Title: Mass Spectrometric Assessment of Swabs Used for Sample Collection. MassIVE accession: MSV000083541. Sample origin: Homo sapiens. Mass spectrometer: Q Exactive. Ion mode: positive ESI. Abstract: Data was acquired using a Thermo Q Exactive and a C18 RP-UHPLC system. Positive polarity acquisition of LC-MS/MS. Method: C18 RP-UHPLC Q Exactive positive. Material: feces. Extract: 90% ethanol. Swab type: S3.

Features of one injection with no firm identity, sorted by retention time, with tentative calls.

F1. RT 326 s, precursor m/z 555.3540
mass_to_charge=55.055; h=38; label=C4H7+
mass_to_charge=67.055; h=45; label=C5H7+
mass_to_charge=71.086; h=24; label=C5H11+
mass_to_charge=79.054; h=25; label=C6H7+
mass_to_charge=81.070; h=34; label=C6H9+
mass_to_charge=83.086; h=42; label=C6H11+
mass_to_charge=89.060; h=21; label=C4H9O2+
mass_to_charge=91.054; h=20; label=C7H7+
mass_to_charge=93.070; h=33; label=C7H9+
mass_to_charge=95.049; h=21; label=C6H7O+
mass_to_charge=95.086; h=29; label=C7H11+
mass_to_charge=97.101; h=100; label=C7H13+
mass_to_charge=99.081; h=22; label=C6H11O+
mass_to_charge=107.086; h=40; label=C8H11+
mass_to_charge=109.101; h=34; label=C8H13+
mass_to_charge=117.070; h=22; label=C9H9+
mass_to_charge=119.086; h=20; label=C9H11+
mass_to_charge=125.096; h=95; label=C8H13O+
mass_to_charge=131.086; h=26; label=C10H11+
mass_to_charge=133.101; h=21; label=C10H13+
mass_to_charge=145.101; h=29; label=C11H13+
mass_to_charge=173.133; h=50; label=C13H17+
mass_to_charge=189.112; h=54; label=C9H17O4+
mass_to_charge=227.128; h=69; label=C12H19O4+
mass_to_charge=245.139; h=27; label=C12H21O5+
mass_to_charge=275.201; h=24; label=C18H27O2+
mass_to_charge=293.211; h=70; label=C18H29O3+
mass_to_charge=555.349; h=21; label=C30H51O9+ (precursor)
Interpretation: Ion formula probably C30H51O9+.

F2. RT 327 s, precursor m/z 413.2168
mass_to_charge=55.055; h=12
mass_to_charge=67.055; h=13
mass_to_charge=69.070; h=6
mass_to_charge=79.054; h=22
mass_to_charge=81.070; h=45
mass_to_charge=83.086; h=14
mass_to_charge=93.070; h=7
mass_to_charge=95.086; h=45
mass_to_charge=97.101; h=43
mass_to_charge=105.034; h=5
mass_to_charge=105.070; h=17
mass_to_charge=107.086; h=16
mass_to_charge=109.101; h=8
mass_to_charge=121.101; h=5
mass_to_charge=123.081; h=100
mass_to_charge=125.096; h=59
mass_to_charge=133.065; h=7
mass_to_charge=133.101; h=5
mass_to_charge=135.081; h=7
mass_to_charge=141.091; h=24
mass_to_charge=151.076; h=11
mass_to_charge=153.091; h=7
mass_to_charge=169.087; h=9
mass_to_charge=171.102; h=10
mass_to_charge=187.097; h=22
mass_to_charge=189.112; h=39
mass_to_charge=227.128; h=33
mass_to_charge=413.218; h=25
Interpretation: Tentative formulas, best first: C21H33O8+ 0.83. If right, neutral C21H32O8, [M+H]+. Under C21H33O8+: assigned ions: 227.128 C12H19O4+, 189.112 C9H17O4+, 187.097 C9H15O4+, 171.102 C9H15O3+, 169.087 C9H13O3+, 153.091 C9H13O2+, 151.076 C9H11O2+, 141.091 C8H13O2+, 135.081 C9H11O+, 133.101 C10H13+, 133.065 C9H9O+, 125.096 C8H13O+, 123.081 C8H11O+, 109.101 C8H13+, 107.086 C8H11+, 105.070 C8H9+, 105.034 C7H5O+, 97.101 C7H13+, 95.086 C7H11+, 93.070 C7H9+, 83.086 C6H11+, 81.070 C6H9+, 79.054 C6H7+, 69.070 C5H9+, 67.055 C5H7+, 55.055 C4H7+. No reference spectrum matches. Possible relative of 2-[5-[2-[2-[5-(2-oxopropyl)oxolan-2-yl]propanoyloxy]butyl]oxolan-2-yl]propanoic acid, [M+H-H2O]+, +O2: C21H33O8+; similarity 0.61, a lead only.

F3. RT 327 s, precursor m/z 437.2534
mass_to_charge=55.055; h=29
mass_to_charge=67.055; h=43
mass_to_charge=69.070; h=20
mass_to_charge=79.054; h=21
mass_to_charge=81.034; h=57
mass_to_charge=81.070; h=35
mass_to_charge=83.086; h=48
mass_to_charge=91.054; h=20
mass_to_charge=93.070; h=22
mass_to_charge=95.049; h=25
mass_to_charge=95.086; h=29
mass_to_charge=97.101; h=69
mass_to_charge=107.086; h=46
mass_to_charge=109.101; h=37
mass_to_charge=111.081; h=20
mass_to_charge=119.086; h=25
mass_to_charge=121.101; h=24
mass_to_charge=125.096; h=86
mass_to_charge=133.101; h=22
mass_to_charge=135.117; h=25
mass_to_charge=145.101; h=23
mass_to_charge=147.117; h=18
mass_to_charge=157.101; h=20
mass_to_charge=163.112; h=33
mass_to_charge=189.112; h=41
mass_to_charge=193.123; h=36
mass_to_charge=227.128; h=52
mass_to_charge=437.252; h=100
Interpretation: Tentative formulas, best first: C24H37O7+ 0.83. If right, neutral C24H36O7, [M+H]+. Under C24H37O7+: main product ions: 227.128 C12H19O4+, 193.123 C12H17O2+, 189.112 C9H17O4+, 163.112 C11H15O+, 157.101 C12H13+, 147.117 C11H15+, 145.101 C11H13+, 135.117 C10H15+, 133.101 C10H13+, 125.096 C8H13O+, 119.086 C9H11+, 111.081 C7H11O+, 109.101 C8H13+, 107.086 C8H11+, 97.101 C7H13+, 95.086 C7H11+, 95.049 C6H7O+, 93.070 C7H9+, 91.054 C7H7+, 83.086 C6H11+, 81.070 C6H9+, 81.034 C5H5O+, 79.054 C6H7+, 69.070 C5H9+, 67.055 C5H7+, 55.055 C4H7+. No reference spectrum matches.

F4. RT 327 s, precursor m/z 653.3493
mass_to_charge=55.055; h=10; label=C4H7+
mass_to_charge=69.070; h=8; label=C5H9+
mass_to_charge=79.054; h=22; label=C6H7+
mass_to_charge=81.034; h=8; label=C5H5O+
mass_to_charge=81.070; h=22; label=C6H9+
mass_to_charge=83.086; h=11; label=C6H11+
mass_to_charge=89.060; h=29; label=C4H9O2+
mass_to_charge=91.054; h=7; label=C7H7+
mass_to_charge=93.070; h=7; label=C7H9+
mass_to_charge=95.049; h=8; label=C6H7O+
mass_to_charge=95.085; h=11; label=C7H11+
mass_to_charge=97.101; h=28; label=C7H13+
mass_to_charge=107.086; h=20; label=C8H11+
mass_to_charge=109.101; h=8; label=C8H13+
mass_to_charge=121.101; h=10
mass_to_charge=123.080; h=7; label=C8H11O+
mass_to_charge=125.096; h=42; label=C8H13O+
mass_to_charge=131.085; h=7; label=C10H11+
mass_to_charge=133.085; h=8; label=C6H13O3+
mass_to_charge=183.100; h=9; label=C8H16NaO3+
mass_to_charge=184.074; h=12; label=C9H12O4+•
mass_to_charge=189.112; h=7; label=C9H17O4+
mass_to_charge=227.127; h=24; label=C12H19O4+
mass_to_charge=245.136; h=9; label=C10H22NaO5+
mass_to_charge=267.121; h=100; label=C12H20NaO5+
mass_to_charge=409.217; h=10
mass_to_charge=465.248; h=35
mass_to_charge=653.350; h=91; label=C32H54NaO12+ (precursor)
Interpretation: Ion formula probably C32H54NaO12+.

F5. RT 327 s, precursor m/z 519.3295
mass_to_charge=59.049; h=6; label=C3H7O+
mass_to_charge=69.070; h=6; label=C5H9+
mass_to_charge=71.049; h=16; label=C4H7O+
mass_to_charge=81.070; h=15; label=C6H9+
mass_to_charge=83.049; h=5; label=C5H7O+
mass_to_charge=83.086; h=6; label=C6H11+
mass_to_charge=89.060; h=6
mass_to_charge=93.070; h=14; label=C7H9+
mass_to_charge=95.086; h=8; label=C7H11+
mass_to_charge=97.101; h=16; label=C7H13+
mass_to_charge=107.086; h=16; label=C8H11+
mass_to_charge=109.101; h=8; label=C8H13+
mass_to_charge=111.080; h=5; label=C7H11O+
mass_to_charge=119.086; h=8; label=C9H11+
mass_to_charge=125.097; h=25; label=C8H13O+
mass_to_charge=131.085; h=6; label=C10H11+
mass_to_charge=133.101; h=9; label=C10H13+
mass_to_charge=145.101; h=5; label=C11H13+
mass_to_charge=147.117; h=6; label=C11H15+
mass_to_charge=149.096; h=7; label=C10H13O+
mass_to_charge=151.075; h=5; label=C9H11O2+
mass_to_charge=165.090; h=6; label=C10H13O2+
mass_to_charge=177.129; h=5
mass_to_charge=290.212; h=7
mass_to_charge=291.216; h=6; label=C15H31O5+
mass_to_charge=403.247; h=24; label=C24H35O5+
mass_to_charge=461.288; h=6; label=C27H41O6+ (loss of C3H6O)
mass_to_charge=519.335; h=100; label=C30H47O7+ (precursor)
Interpretation: Ion formula probably C30H47O7+. A better scan would help confirm this.

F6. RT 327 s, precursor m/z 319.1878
mass_to_charge=60.045; h=5
mass_to_charge=67.055; h=4; label=C5H7+
mass_to_charge=71.086; h=8; label=C5H11+
mass_to_charge=79.054; h=4; label=C6H7+
mass_to_charge=81.070; h=14; label=C6H9+
mass_to_charge=83.086; h=4; label=C6H11+
mass_to_charge=93.070; h=9; label=C7H9+
mass_to_charge=95.086; h=14; label=C7H11+
mass_to_charge=97.101; h=9; label=C7H13+
mass_to_charge=105.070; h=4; label=C8H9+
mass_to_charge=107.086; h=10; label=C8H11+
mass_to_charge=109.101; h=10; label=C8H13+
mass_to_charge=121.064; h=4; label=C8H9O+
mass_to_charge=121.101; h=8
mass_to_charge=123.081; h=4; label=C8H11O+
mass_to_charge=123.117; h=5; label=C9H15+
mass_to_charge=125.096; h=11; label=C8H13O+
mass_to_charge=135.081; h=4; label=C9H11O+
mass_to_charge=149.096; h=4; label=C10H13O+
mass_to_charge=163.111; h=4; label=C11H15O+
mass_to_charge=175.148; h=8; label=C13H19+
mass_to_charge=191.143; h=4; label=C13H19O+
mass_to_charge=243.054; h=4
mass_to_charge=245.070; h=10
mass_to_charge=263.080; h=5
mass_to_charge=301.215; h=4
mass_to_charge=302.213; h=9
mass_to_charge=319.189; h=100; label=C17H28NaO4+ (precursor)
Interpretation: Ion formula probably C17H28NaO4+.

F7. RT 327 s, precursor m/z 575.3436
mass_to_charge=55.055; h=18; label=C4H7+
mass_to_charge=67.055; h=12; label=C5H7+
mass_to_charge=69.034; h=7; label=C4H5O+
mass_to_charge=69.070; h=4; label=C5H9+
mass_to_charge=79.055; h=8; label=C6H7+
mass_to_charge=81.070; h=8; label=C6H9+
mass_to_charge=83.086; h=20; label=C6H11+
mass_to_charge=93.070; h=4; label=C7H9+
mass_to_charge=97.101; h=73; label=C7H13+
mass_to_charge=107.086; h=22; label=C8H11+
mass_to_charge=125.096; h=100; label=C8H13O+
mass_to_charge=135.080; h=10; label=C9H11O+
mass_to_charge=143.107; h=10; label=C8H15O2+
mass_to_charge=153.091; h=14; label=C9H13O2+
mass_to_charge=171.102; h=14; label=C9H15O3+
mass_to_charge=189.112; h=79; label=C9H17O4+
mass_to_charge=190.116; h=5
mass_to_charge=199.133; h=4; label=C11H19O3+
mass_to_charge=227.128; h=68; label=C12H19O4+
mass_to_charge=228.131; h=4
mass_to_charge=245.139; h=19; label=C12H21O5+
mass_to_charge=369.228; h=26; label=C20H33O6+
mass_to_charge=387.238; h=30; label=C20H35O7+
mass_to_charge=397.224; h=7
mass_to_charge=415.233; h=18; label=C21H35O8+
mass_to_charge=539.322; h=8; label=C29H47O9+ (loss of 2 H2O)
mass_to_charge=557.331; h=6; label=C29H49O10+ (loss of H2O)
Interpretation: Ion formula probably C29H51O11+.

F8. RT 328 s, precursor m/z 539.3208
mass_to_charge=55.055; h=21; label=C4H7+
mass_to_charge=67.055; h=20; label=C5H7+
mass_to_charge=69.034; h=5; label=C4H5O+
mass_to_charge=69.070; h=6; label=C5H9+
mass_to_charge=79.054; h=16; label=C6H7+
mass_to_charge=81.070; h=15; label=C6H9+
mass_to_charge=83.086; h=21; label=C6H11+
mass_to_charge=93.070; h=8; label=C7H9+
mass_to_charge=95.086; h=5; label=C7H11+
mass_to_charge=97.101; h=75; label=C7H13+
mass_to_charge=107.086; h=24; label=C8H11+
mass_to_charge=109.101; h=10; label=C8H13+
mass_to_charge=117.070; h=4; label=C9H9+
mass_to_charge=125.096; h=100; label=C8H13O+
mass_to_charge=126.100; h=5
mass_to_charge=135.081; h=12; label=C9H11O+
mass_to_charge=143.107; h=9; label=C8H15O2+
mass_to_charge=153.091; h=30; label=C9H13O2+
mass_to_charge=171.102; h=18; label=C9H15O3+
mass_to_charge=189.112; h=87; label=C9H17O4+
mass_to_charge=190.115; h=4
mass_to_charge=227.128; h=35; label=C12H19O4+
mass_to_charge=245.138; h=7; label=C12H21O5+
mass_to_charge=277.179; h=5; label=C17H25O3+
mass_to_charge=369.228; h=10; label=C20H33O6+
mass_to_charge=539.323; h=14; label=C29H47O9+ (precursor)
Interpretation: Ion formula probably C29H47O9+. Another ion of the same compound would help confirm this.

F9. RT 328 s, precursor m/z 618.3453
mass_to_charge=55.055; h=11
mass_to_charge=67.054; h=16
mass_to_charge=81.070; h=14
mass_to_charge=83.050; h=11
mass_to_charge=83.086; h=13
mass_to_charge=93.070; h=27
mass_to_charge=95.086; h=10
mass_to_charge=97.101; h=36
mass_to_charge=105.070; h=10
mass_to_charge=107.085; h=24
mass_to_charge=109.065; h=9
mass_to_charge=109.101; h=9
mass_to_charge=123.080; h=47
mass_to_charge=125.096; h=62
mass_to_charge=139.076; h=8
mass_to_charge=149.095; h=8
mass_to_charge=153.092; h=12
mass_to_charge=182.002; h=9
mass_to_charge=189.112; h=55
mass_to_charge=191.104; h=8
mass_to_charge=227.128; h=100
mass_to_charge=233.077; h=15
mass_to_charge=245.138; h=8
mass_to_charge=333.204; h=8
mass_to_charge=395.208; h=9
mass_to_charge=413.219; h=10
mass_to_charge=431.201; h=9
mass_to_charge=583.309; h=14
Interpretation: Losses from the precursor: H2O + NH3 to 583.309. Low-mass fragments fit 153.092 C9H13O2+, 139.076 C8H11O2+, 125.096 C8H13O+, 123.080 C8H11O+, 109.101 C8H13+, 109.065 C7H9O+, 107.085 C8H11+, 105.070 C8H9+, 97.101 C7H13+, 95.086 C7H11+, 93.070 C7H9+, 83.086 C6H11+, 83.050 C5H7O+, 81.070 C6H9+, 67.054 C5H7+, 55.055 C4H7+. Tentative formulas, best first: C30H52NO12+ 0.16. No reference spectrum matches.

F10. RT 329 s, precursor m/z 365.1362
mass_to_charge=67.055; h=10; label=C5H7+
mass_to_charge=71.086; h=10; label=C5H11+
mass_to_charge=81.070; h=16; label=C6H9+
mass_to_charge=93.070; h=6; label=C7H9+
mass_to_charge=95.049; h=5; label=C6H7O+
mass_to_charge=95.086; h=11; label=C7H11+
mass_to_charge=97.101; h=5; label=C7H13+
mass_to_charge=99.081; h=11; label=C6H11O+
mass_to_charge=107.086; h=12; label=C8H11+
mass_to_charge=109.101; h=6; label=C8H13+
mass_to_charge=119.086; h=5; label=C9H11+
mass_to_charge=121.101; h=5
mass_to_charge=123.080; h=5; label=C8H11O+
mass_to_charge=125.096; h=4; label=C8H13O+
mass_to_charge=131.086; h=5; label=C10H11+
mass_to_charge=133.101; h=6; label=C10H13+
mass_to_charge=139.075; h=5; label=C8H11O2+
mass_to_charge=145.102; h=4; label=C11H13+
mass_to_charge=147.117; h=5; label=C11H15+
mass_to_charge=149.096; h=5; label=C10H13O+
mass_to_charge=159.118; h=5; label=C12H15+
mass_to_charge=195.101; h=4; label=C11H15O3+
mass_to_charge=205.120; h=12
mass_to_charge=211.094; h=12; label=C9H16NaO4+
mass_to_charge=245.189; h=4
mass_to_charge=249.110; h=5; label=C12H18NaO4+
mass_to_charge=267.120; h=20
mass_to_charge=365.137; h=100; label=C20H22NaO5+ (precursor)
Interpretation: Ion formula probably C20H22NaO5+. A better scan would help confirm this.

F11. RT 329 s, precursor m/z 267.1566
mass_to_charge=55.055; h=10; label=C4H7+
mass_to_charge=67.055; h=10; label=C5H7+
mass_to_charge=69.070; h=11; label=C5H9+
mass_to_charge=71.086; h=27; label=C5H11+
mass_to_charge=81.070; h=22; label=C6H9+
mass_to_charge=83.086; h=12; label=C6H11+
mass_to_charge=93.070; h=21; label=C7H9+
mass_to_charge=95.049; h=10; label=C6H7O+
mass_to_charge=95.086; h=23; label=C7H11+
mass_to_charge=99.081; h=23; label=C6H11O+
mass_to_charge=107.086; h=11; label=C8H11+
mass_to_charge=109.065; h=10; label=C7H9O+
mass_to_charge=109.101; h=10; label=C8H13+
mass_to_charge=111.081; h=11; label=C7H11O+
mass_to_charge=119.086; h=12; label=C9H11+
mass_to_charge=121.102; h=11
mass_to_charge=123.080; h=12; label=C8H11O+
mass_to_charge=141.091; h=61; label=C8H13O2+
mass_to_charge=151.112; h=12; label=C10H15O+
mass_to_charge=153.091; h=18; label=C9H13O2+
mass_to_charge=154.123; h=13
mass_to_charge=209.118; h=19
mass_to_charge=225.128; h=28
mass_to_charge=238.216; h=12
mass_to_charge=245.071; h=20
mass_to_charge=249.186; h=13
mass_to_charge=263.081; h=13
mass_to_charge=267.156; h=100; label=C13H24NaO4+ (precursor)
Interpretation: C13H24NaO4+; most likely C13H24O4 as [M+Na]+. No structure assigned. Another ion of the same compound would help confirm this.

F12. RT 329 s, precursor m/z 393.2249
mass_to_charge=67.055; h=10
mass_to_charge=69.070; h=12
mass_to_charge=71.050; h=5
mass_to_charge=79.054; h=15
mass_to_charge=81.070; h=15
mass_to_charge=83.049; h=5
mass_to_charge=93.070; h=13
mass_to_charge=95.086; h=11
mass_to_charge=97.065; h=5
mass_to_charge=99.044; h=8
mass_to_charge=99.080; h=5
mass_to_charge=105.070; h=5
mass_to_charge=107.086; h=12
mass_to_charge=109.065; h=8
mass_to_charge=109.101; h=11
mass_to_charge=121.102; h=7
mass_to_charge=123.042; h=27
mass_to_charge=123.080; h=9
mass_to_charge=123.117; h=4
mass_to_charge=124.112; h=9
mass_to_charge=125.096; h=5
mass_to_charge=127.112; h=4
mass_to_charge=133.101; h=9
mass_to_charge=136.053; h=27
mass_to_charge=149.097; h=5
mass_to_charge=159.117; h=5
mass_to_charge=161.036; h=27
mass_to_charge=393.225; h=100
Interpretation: Low-mass fragments fit 159.117 C12H15+, 149.097 C10H13O+, 133.101 C10H13+, 125.096 C8H13O+, 124.112 C8H14N+, 123.117 C9H15+, 109.101 C8H13+, 109.065 C7H9O+, 107.086 C8H11+, 105.070 C8H9+, 99.080 C6H11O+, 99.044 C5H7O2+, 97.065 C6H9O+, 95.086 C7H11+, 93.070 C7H9+, 83.049 C5H7O+, 81.070 C6H9+, 79.054 C6H7+, 71.050 C4H7O+, 69.070 C5H9+, 67.055 C5H7+. No formula scored well. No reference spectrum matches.

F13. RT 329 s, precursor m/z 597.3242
mass_to_charge=55.055; h=6; label=C4H7+
mass_to_charge=67.055; h=5; label=C5H7+
mass_to_charge=69.034; h=2; label=C4H5O+
mass_to_charge=69.070; h=2; label=C5H9+
mass_to_charge=79.055; h=4; label=C6H7+
mass_to_charge=81.070; h=4; label=C6H9+
mass_to_charge=83.086; h=7; label=C6H11+
mass_to_charge=89.060; h=1; label=C4H9O2+
mass_to_charge=93.070; h=3; label=C7H9+
mass_to_charge=97.101; h=21; label=C7H13+
mass_to_charge=107.086; h=8; label=C8H11+
mass_to_charge=121.101; h=1
mass_to_charge=125.096; h=27; label=C8H13O+
mass_to_charge=135.080; h=3; label=C9H11O+
mass_to_charge=143.107; h=3; label=C8H15O2+
mass_to_charge=153.091; h=2; label=C9H13O2+
mass_to_charge=171.102; h=5; label=C9H15O3+
mass_to_charge=183.099; h=13; label=C8H16NaO3+
mass_to_charge=189.112; h=15; label=C9H17O4+
mass_to_charge=211.094; h=31; label=C9H16NaO4+
mass_to_charge=227.128; h=24; label=C12H19O4+
mass_to_charge=249.109; h=4; label=C12H18NaO4+
mass_to_charge=387.238; h=3
mass_to_charge=409.220; h=34; label=C20H34NaO7+
mass_to_charge=410.223; h=3
mass_to_charge=437.214; h=12; label=C21H34NaO8+
mass_to_charge=597.324; h=100; label=C29H50NaO11+ (precursor)
Interpretation: Ion formula probably C29H50NaO11+.

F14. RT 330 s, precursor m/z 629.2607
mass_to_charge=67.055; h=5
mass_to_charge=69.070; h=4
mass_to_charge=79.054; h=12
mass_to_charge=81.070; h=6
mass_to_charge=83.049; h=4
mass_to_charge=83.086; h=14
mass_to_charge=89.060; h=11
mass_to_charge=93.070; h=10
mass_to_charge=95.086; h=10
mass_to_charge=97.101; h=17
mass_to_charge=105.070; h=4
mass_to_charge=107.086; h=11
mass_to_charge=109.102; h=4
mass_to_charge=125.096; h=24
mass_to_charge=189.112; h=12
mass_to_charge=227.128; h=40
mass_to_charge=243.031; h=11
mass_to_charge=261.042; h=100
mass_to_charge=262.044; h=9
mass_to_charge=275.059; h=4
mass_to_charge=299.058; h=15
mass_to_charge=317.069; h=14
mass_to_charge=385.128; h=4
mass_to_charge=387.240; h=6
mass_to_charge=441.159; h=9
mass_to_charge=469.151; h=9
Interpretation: Low-mass fragments fit 125.096 C8H13O+, 107.086 C8H11+, 97.101 C7H13+, 95.086 C7H11+, 93.070 C7H9+, 89.060 C4H9O2+, 83.086 C6H11+, 81.070 C6H9+, 79.054 C6H7+. No formula scored well. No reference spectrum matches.

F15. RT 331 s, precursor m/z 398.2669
mass_to_charge=55.055; h=5; label=C4H7+
mass_to_charge=60.045; h=100; label=C2H6NO+
mass_to_charge=67.055; h=18; label=C5H7+
mass_to_charge=69.070; h=6; label=C5H9+
mass_to_charge=74.060; h=7; label=C3H8NO+
mass_to_charge=81.070; h=12; label=C6H9+
mass_to_charge=83.086; h=7; label=C6H11+
mass_to_charge=93.070; h=6; label=C7H9+
mass_to_charge=95.085; h=9; label=C7H11+
mass_to_charge=97.101; h=16; label=C7H13+
mass_to_charge=107.086; h=7; label=C8H11+
mass_to_charge=109.101; h=23; label=C8H13+
mass_to_charge=119.086; h=4; label=C9H11+
mass_to_charge=125.096; h=17; label=C8H13O+
mass_to_charge=173.117; h=5; label=C9H17O3+
mass_to_charge=189.112; h=10
mass_to_charge=211.094; h=4
mass_to_charge=227.129; h=5
mass_to_charge=264.268; h=5
mass_to_charge=282.279; h=10
mass_to_charge=300.290; h=32; label=C18H38NO2+ (loss of H3PO4)
Interpretation: A weak lead: SPBP 18:0;O3, C18H40NO6P, [M+H]+.
